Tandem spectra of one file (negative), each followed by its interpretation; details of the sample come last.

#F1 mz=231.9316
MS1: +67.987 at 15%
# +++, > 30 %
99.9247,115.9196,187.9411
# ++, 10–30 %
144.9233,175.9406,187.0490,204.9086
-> Reads as inorganic or metal-containing ion. (p = 0.80). Observed at 3.4 min. CE 57.

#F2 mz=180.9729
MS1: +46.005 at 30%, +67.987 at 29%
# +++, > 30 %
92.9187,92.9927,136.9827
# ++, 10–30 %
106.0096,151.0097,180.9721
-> Reads as inorganic or metal-containing ion. A better scan would help confirm this. (p = 0.77). Observed at 3.4 min. CE 57.

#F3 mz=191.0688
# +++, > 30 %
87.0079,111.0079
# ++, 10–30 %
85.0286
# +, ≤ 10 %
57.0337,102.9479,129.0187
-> Ion formula probably C6H11N2O5-. (p = 0.80) The spectrum may be mixed. Observed at 3.3 min. CE 57.
Peaks:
- 129.0187 = C5H5O4-
- 111.0079 = C5H3O3-
- 87.0079 = C3H3O3-
- 85.0286 = C4H5O2-
- 57.0337 = C3H5O-

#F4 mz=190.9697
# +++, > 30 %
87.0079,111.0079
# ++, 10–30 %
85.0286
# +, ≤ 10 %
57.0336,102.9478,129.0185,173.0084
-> No confident formula. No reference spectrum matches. The spectrum may be mixed. Observed at 3.4 min. CE 57.

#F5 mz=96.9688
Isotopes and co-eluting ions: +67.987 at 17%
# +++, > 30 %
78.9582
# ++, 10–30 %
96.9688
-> Ion formula probably CH2ClO3-. A better scan would help confirm this. (p = 0.79). Observed at 3.4 min. CE 57.
Peaks:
- 96.9688 = CH2ClO3- precursor
- 78.9582 = CClO2-

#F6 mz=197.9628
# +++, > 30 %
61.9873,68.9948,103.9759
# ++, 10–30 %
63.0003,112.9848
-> Reads as salt cluster ion (C2NO5F3Na-). (p = 0.97). Observed at 3.4 min. CE 57.

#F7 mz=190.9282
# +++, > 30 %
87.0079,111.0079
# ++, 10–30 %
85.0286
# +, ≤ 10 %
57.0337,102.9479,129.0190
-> Reads as inorganic or metal-containing ion. A better scan would help confirm this. (p = 0.78) The spectrum may be mixed. Observed at 3.3 min. CE 57.

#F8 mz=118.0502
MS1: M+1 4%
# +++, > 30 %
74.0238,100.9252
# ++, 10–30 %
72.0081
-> Ion formula C4H8NO3-; adduct and structure open. Observed at 3.5 min. CE 57.

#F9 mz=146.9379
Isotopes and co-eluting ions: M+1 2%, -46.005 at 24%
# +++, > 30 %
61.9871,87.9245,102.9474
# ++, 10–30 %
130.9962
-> Reads as inorganic or metal-containing ion. (p = 0.80). Observed at 3.3 min. CE 57.

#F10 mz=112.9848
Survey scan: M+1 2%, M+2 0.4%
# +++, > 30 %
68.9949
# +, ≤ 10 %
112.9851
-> Likely Trifluoroacetic acid, O=C(O)C(F)(F)F (C2HF3O2, [M-H]-). Class: Carboxylic acids and derivatives. A better scan would help confirm this. (p = 0.77). Observed at 3.4 min. CE 57.
Peaks:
- 112.9851 = C2F3O2- precursor
- 68.9949 = CF3-
Possible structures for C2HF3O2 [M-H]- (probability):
- Trifluoroacetic acid, O=C(O)C(F)(F)F, p=0.77
- other, p=0.23

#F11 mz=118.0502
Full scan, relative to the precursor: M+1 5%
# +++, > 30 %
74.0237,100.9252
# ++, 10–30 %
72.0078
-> Ion formula C4H8NO3-; adduct and structure open. Observed at 3.4 min. CE 57.

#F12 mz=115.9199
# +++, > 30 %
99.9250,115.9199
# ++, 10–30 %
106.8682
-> Reads as inorganic or metal-containing ion. A better scan would help confirm this. (p = 0.78) The spectrum may be mixed. Observed at 3.4 min. CE 57.

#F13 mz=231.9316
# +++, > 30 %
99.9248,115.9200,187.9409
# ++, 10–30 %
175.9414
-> Reads as inorganic or metal-containing ion. (p = 0.65). Observed at 3.3 min. CE 57.

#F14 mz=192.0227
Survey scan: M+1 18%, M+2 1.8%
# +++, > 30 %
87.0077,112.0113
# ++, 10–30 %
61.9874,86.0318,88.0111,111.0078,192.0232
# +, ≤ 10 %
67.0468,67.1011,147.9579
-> Ion formula C6H7O7-; adduct and structure open. What was isolated is the M+1 isotope of that ion. Observed at 3.4 min. CE 57.

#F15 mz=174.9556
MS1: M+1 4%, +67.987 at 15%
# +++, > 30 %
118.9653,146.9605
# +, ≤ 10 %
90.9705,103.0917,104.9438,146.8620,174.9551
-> Reads as calcium adduct ion (CaC3H3O6-). (p = 0.89). Observed at 3.4 min. CE 57.

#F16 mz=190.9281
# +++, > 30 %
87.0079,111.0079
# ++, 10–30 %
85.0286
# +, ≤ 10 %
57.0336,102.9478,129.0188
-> Reads as inorganic or metal-containing ion. A better scan would help confirm this. (p = 0.78) The spectrum may be mixed. Observed at 3.4 min. CE 57.

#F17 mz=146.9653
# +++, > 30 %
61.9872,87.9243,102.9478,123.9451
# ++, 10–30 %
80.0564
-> Reads as inorganic or metal-containing ion. (p = 0.65) The spectrum may be mixed. Observed at 3.4 min. CE 57.

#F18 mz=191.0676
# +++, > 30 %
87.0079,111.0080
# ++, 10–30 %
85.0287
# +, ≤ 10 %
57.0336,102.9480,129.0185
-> Ion formula probably C6H11N2O5-. (p = 0.80) The spectrum may be mixed. Observed at 3.4 min. CE 57.
Peaks:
- 129.0185 = C5H5O4-
- 111.0080 = C5H3O3-
- 87.0079 = C3H3O3-
- 85.0287 = C4H5O2-
- 57.0336 = C3H5O-

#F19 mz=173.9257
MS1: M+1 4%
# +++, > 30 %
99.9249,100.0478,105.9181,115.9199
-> Reads as inorganic or metal-containing ion. (p = 0.65). Observed at 3.4 min. CE 57.

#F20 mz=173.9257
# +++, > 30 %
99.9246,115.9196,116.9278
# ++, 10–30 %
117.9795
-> Reads as metal adduct ion. (p = 0.86). Observed at 3.4 min. CE 57.

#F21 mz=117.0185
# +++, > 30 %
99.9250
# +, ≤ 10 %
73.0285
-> Ion formula probably C4H5O4-. The spectrum may be mixed. Observed at 3.4 min. CE 57.

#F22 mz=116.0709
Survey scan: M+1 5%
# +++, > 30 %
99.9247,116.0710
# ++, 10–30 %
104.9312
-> Ion formula C5H10NO2-; adduct and structure open. A better scan would help confirm this. Observed at 3.4 min. CE 57.

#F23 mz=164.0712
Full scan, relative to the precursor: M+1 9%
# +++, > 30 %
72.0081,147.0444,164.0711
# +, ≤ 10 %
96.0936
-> Ion C9H10NO2-, likely [M-H]- of C9H11NO2; structure open. (p = 0.78). Observed at 3.4 min. CE 57.
Peaks:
- 164.0711 = C9H10NO2- precursor
- 147.0444 = C9H7O2-
- 72.0081 = C2H2NO2-
Possible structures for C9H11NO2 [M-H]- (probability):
- Phenylalanine, NC(Cc1ccccc1)C(=O)O, p=0.36
- other, p=0.64

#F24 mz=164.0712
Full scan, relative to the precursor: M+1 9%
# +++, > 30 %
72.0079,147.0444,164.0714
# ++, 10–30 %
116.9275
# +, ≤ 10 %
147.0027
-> Likely Phenylalanine, NC(Cc1ccccc1)C(=O)O (C9H11NO2, [M-H]-). Class: Carboxylic acids and derivatives. (p = 0.75). Observed at 3.4 min. CE 57.
Peaks:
- 164.0714 = C9H10NO2- precursor
- 147.0444 = C9H7O2-
- 72.0079 = C2H2NO2-
Possible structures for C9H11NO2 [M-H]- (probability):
- Phenylalanine, NC(Cc1ccccc1)C(=O)O, p=0.75
- other, p=0.25

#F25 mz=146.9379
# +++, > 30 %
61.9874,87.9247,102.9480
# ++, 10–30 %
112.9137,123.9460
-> Reads as inorganic or metal-containing ion. (p = 0.80) The spectrum may be mixed. Observed at 3.4 min. CE 57.

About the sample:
Instrument: Thermo Q Exactive HF hybrid Orbitrap
Preparation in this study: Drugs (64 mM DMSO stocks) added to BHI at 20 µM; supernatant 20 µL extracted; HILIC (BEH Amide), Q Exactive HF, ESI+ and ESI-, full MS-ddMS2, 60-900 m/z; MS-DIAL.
Material: bacterial growth medium
Dose: 20 µM
Run type: medium control
Medium: Brain Heart Infusion
Treatment: Vesamicolhydrochloride
Data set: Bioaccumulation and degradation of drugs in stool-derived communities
